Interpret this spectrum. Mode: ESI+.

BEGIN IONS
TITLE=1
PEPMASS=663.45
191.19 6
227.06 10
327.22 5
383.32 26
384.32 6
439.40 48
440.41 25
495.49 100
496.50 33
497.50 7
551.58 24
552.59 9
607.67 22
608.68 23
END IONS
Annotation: Ion formula probably C42H64O4P+. This scan alone may not settle the call. Retention 11.7 min.

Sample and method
Source: Cyanobacteria
Mass spectrometer: maXis
Preparation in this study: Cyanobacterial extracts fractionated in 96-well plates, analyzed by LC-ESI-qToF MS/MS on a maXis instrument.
Method: LC-ESI-qToF MS/MS, maXis
Dataset: Cyanobacteria
Accession: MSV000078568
